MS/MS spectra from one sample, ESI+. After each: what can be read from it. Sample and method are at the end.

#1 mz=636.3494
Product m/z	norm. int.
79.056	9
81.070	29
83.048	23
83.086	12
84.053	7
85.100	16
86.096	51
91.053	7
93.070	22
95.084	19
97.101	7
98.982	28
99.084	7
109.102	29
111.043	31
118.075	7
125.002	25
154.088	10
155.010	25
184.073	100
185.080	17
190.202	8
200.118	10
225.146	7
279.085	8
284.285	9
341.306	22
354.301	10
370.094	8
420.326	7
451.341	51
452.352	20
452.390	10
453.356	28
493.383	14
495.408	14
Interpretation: By mass alone: 109.102 C8H13+, 97.101 C7H13+, 86.096 C5H12N+, 85.100 C6H13+, 83.086 C6H11+, 81.070 C6H9+. No formula scored well. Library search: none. Retention 3.7 min.

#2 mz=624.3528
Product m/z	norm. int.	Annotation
81.069	5	C6H9+
83.086	5	C6H11+
86.032	5
86.097	26	C5H12N+
88.038	10	C3H6NO2+
95.088	17
99.044	15	C5H7O2+
101.021	11
103.074	6
104.110	5
109.099	14
125.000	26	C2H6O4P+
129.053	7	C6H9O3+
132.990	5
137.990	6
142.988	6
154.053	5
154.939	5	CO7P+
155.014	15
165.161	5
184.072	100	C5H15NO4P+
184.141	7
191.149	5
201.038	5	C8H9O6+
255.028	5
259.116	5	C12H19O6+
285.275	5
314.882	5
341.307	8
439.344	43	C26H47O5+
440.337	14	C25H46NO5+
441.324	14
442.333	7
481.400	7
483.371	6	C28H51O6+
622.415	5
Interpretation: A weak lead: PS 23:1;O, C29H54NO11P, [M+H]+. (p = 0.82). Retention 3.6 min.

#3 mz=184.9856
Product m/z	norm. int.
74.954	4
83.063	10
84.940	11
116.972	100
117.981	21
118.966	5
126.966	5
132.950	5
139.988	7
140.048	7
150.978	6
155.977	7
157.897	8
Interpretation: Reads as inorganic or metal-containing ion. A better scan would help confirm this. (p = 0.78). Retention 3.8 min.

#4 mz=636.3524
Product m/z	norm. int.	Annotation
79.055	11	C6H7+
83.051	28
83.086	14	C6H11+
86.096	28	C5H12N+
88.040	8	C3H6NO2+
93.068	6
95.086	50	C7H11+
98.984	27	H4O4P+
99.120	9
109.100	31	C8H13+
111.045	49	C6H7O2+
123.115	6
125.002	32
149.131	7	C11H17+
151.075	10	C9H11O2+
155.010	7	C3H8O5P+
173.024	8
184.074	100
185.079	13
264.270	7	C18H34N+
267.273	11
315.083	7
341.306	17	C21H41O3+
342.308	9
381.904	7
451.341	65	C27H47O5+
452.347	20
453.352	19	C27H50O3P+
478.213	7
493.391	12
495.408	15
519.261	7
522.444	7
524.386	8
633.445	7
636.344	14	C30H55NO11P+ (precursor)
Interpretation: Best ion formula, uncertain: C30H55NO11P+. (p = 0.58). Retention 3.8 min.
Candidates for C30H54NO11P [M+H]+, with the chance of each: CCCCCC(O)C=CC1C(=O)CC(O)C1CCCCCCC(=O)OCC(COP(=O)([O-])OCC[N+](C)(C)C)OC(C)=O 0.08 | CCCCCC(O)C=CC1C(O)CC(=O)C1CCCCCCC(=O)OC(COC(C)=O)COP(=O)([O-])OCC[N+](C)(C)C 0.04 | CCCCCC(O)C=CC1C(O)CC(O)C1CC=CCCCC(=O)OC(COC(C)=O)COP(=O)([O-])OCC[N+](C)(C)C 0.04 | CCCCCC(O)C=CC1C(O)CC(=O)C1CCCCCCC(=O)OCC(COP(=O)([O-])OCC[N+](C)(C)C)OC(C)=O 0.04 | other 0.80

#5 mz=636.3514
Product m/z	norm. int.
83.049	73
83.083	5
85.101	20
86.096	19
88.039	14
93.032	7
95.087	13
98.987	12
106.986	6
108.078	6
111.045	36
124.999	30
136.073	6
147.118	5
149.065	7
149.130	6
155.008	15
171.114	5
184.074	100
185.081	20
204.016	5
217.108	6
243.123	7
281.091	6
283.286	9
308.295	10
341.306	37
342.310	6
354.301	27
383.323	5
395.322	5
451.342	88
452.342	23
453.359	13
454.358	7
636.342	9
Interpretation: By mass alone: 147.118 C11H15+, 111.045 C6H7O2+, 95.087 C7H11+, 88.039 C3H6NO2+, 86.096 C5H12N+, 85.101 C6H13+. No formula scored well. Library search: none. Retention 3.6 min.

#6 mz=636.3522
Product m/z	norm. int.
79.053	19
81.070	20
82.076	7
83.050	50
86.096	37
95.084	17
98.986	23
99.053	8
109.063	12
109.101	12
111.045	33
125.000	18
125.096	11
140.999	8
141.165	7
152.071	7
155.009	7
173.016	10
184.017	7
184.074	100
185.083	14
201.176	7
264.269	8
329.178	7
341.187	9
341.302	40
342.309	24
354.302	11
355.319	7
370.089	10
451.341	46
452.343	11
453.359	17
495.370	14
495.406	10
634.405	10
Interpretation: By mass alone: 141.165 C10H21+, 111.045 C6H7O2+, 86.096 C5H12N+. No formula scored well. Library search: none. Retention 3.7 min.

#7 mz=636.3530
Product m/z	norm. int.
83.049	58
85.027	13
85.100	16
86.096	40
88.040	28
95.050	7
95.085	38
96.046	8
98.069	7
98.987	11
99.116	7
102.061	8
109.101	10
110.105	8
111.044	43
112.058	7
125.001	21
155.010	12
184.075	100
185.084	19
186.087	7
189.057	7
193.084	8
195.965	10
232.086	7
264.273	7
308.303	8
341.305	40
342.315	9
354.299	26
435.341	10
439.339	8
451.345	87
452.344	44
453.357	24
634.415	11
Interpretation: By mass alone: 99.116 C7H15+, 96.046 C5H6NO+, 88.040 C3H6NO2+, 86.096 C5H12N+, 85.100 C6H13+. No formula scored well. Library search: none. Retention 3.7 min.

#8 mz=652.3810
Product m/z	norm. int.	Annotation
79.053	18	C6H7+
81.033	7	C5H5O+
81.069	100	C6H9+
82.075	15
85.101	23	C6H13+
86.098	21	C5H12N+
88.039	15	C3H6NO2+
95.085	8	C7H11+
98.985	7	H4O4P+
99.043	7	C5H7O2+
100.992	7
104.108	5	C5H14NO+
111.044	6	C6H7O2+
115.966	6
121.062	5
124.999	19	C2H6O4P+
127.041	7
127.149	5	C9H19+
132.079	5
155.011	9
168.106	6
178.053	6
184.075	52	C12H10NO+
196.014	6	C8H7NO3P+
201.078	9
210.083	6
309.299	8
341.302	11	C21H41O3+
465.358	20	C28H49O5+
466.365	6	C24H53NO5P+
467.376	67	C28H51O5+
468.342	14
468.373	20
469.381	6
470.366	6	C30H48NO3+
650.458	8
Interpretation: Likely the lipid PS 25:1;O (C31H58NO11P, [M+H]+). A better scan would help confirm this. (p = 0.71). Retention 3.7 min.

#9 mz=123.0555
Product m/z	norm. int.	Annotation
78.033	31	C5H4N+ (loss of CH3NO)
80.050	83	C5H6N+ (loss of HNCO)
80.937	5
83.060	4
95.086	3
96.045	39	C5H6NO+ (loss of HCN)
117.961	5
119.956	4
123.055	100	C6H7N2O+ (precursor)
Interpretation: [M+H]+ of C6H6N2O, probably Nicotinamide, NC(=O)c1cccnc1. Likely class: Pyridines and derivatives. (p = 0.89). Retention 3.8 min.
Candidates for C6H6N2O [M+H]+, with the chance of each: Nicotinamide, NC(=O)c1cccnc1 0.89 | other 0.11

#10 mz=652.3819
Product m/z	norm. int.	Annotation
79.054	17	C6H7+
81.070	75	C6H9+
82.042	5
85.101	6	C6H13+
86.097	24	C5H12N+
88.039	11	C3H6NO2+
93.056	4
95.084	8	C7H11+
97.065	16	C6H9O+
98.093	4
98.983	9	H4O4P+
99.043	10	C5H7O2+
109.102	13	C8H13+
125.000	24	C2H6O4P+
127.075	13	C7H11O2+
135.086	5
150.092	4
155.010	8	C3H8O5P+
165.166	6
183.183	4
184.074	100
214.104	5
227.124	5
341.309	9
342.307	4
354.302	4	C21H40NO3+
355.319	4	C22H43O3+
395.320	4
421.273	6	C21H42O6P+
464.339	5	C27H46NO5+
465.354	8	C28H49O5+
466.369	7
467.371	36	C28H51O5+
468.375	11
469.388	11	C28H53O5+
512.391	4
Interpretation: Likely the lipid PS 25:1;O (C31H58NO11P, [M+H]+). (p = 0.73). Retention 3.7 min.

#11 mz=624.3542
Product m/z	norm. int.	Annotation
81.069	10	C6H9+
85.027	34	C4H5O2+
85.102	18	C6H13+
87.100	12
88.040	14	C3H6NO2+
92.948	9
95.085	20	C7H11+
98.067	8
99.042	18
101.022	14
108.084	9
109.102	17	C8H13+
124.999	42	C2H6O4P+
126.001	9
152.078	9
155.014	15
155.107	9	C9H15O2+
159.067	9
173.079	9	C8H13O4+
184.075	100
185.076	29
197.080	9	C10H13O4+
207.022	9
267.265	12
281.061	9
330.913	10
341.298	9
342.312	9
439.298	9	C25H44O4P+
439.345	33	C26H47O5+
440.343	29
441.327	17
481.364	11
513.697	8
622.418	15
624.357	23	C29H55NO11P+ (precursor)
Interpretation: A weak lead: PS 23:1;O, C29H54NO11P, [M+H]+. A better scan would help confirm this. (p = 0.81). Retention 3.7 min.

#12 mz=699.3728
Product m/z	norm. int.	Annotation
81.070	7	C6H9+
83.085	5	C6H11+
85.102	9	C6H13+
86.097	4
95.084	7	C7H11+
97.101	4
98.984	4
99.044	17	C5H7O2+
109.102	3
173.083	5	C8H13O4+
184.074	18
185.082	3
267.266	5	C18H35O+
341.307	9	C21H41O3+
342.306	3
395.321	8
396.322	4
439.343	100	C26H47O5+
440.345	23
441.340	4
Interpretation: A weak lead: PI 23:1;O, C32H59O14P, [M+H]+. (p = 0.69). Retention 3.7 min.

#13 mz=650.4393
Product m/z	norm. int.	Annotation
79.054	4	C6H7+
81.033	7	C5H5O+
81.070	25	C6H9+
85.101	3
86.096	26	C5H12N+
87.101	4
125.000	30	C2H6O4P+
184.074	100
354.306	4
465.364	3
466.367	3
467.372	8	C28H51O5+
650.446	7	C33H65NO9P+ (precursor)
Interpretation: A weak lead: PC 25:1;O, C33H65NO9P, [M]+. (p = 0.65). Retention 3.7 min.

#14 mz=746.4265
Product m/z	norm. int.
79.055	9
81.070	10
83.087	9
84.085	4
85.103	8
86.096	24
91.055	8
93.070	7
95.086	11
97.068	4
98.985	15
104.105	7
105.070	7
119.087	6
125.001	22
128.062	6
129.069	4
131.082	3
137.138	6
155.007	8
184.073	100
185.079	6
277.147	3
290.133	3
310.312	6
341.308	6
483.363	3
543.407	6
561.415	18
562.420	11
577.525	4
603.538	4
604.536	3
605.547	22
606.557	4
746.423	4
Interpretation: By mass alone: 105.070 C8H9+, 104.105 C5H14NO+, 95.086 C7H11+, 91.055 C7H7+, 86.096 C5H12N+, 83.087 C6H11+, 79.055 C6H7+. No formula scored well. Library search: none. Retention 3.7 min.

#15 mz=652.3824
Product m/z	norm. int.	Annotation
79.051	10
81.032	7
81.069	81	C6H9+
82.073	6
83.049	12	C5H7O+
86.097	26	C5H12N+
88.039	26	C3H6NO2+
89.041	9
91.053	8	C7H7+
93.074	6
95.084	13	C7H11+
97.062	12
98.984	31	H4O4P+
99.044	6	C5H7O2+
100.081	6
116.991	6
125.000	51	C2H6O4P+
127.041	9
127.077	18	C7H11O2+
168.102	7	C9H14NO2+
184.073	85	C5H15NO4P+
185.074	6
201.071	8	C16H9+
201.113	17	C10H17O4+
204.947	6
267.270	18	C18H35O+
341.305	17	C21H41O3+
342.310	9
354.297	8	C21H40NO3+
360.985	6
465.362	21	C28H49O5+
466.367	7
467.218	6
467.374	100	C28H51O5+
468.376	8
508.401	7	C30H54NO5+
Interpretation: Likely the lipid PS 25:1;O (C31H58NO11P, [M+H]+). (p = 0.73). Retention 3.7 min.

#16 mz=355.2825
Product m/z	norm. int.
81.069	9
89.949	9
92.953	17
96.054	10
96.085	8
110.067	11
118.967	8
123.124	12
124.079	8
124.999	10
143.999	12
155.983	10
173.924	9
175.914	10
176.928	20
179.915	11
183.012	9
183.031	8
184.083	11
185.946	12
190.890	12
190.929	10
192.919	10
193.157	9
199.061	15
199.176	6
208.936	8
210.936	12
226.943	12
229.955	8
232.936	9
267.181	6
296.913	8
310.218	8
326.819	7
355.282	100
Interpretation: Best ion formula, uncertain: C21H39O4+. A better scan would help confirm this. Much of the strong signal is not assigned to this ion. Retention 3.7 min.

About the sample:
Instrument: maXis
Run type: blank
Title: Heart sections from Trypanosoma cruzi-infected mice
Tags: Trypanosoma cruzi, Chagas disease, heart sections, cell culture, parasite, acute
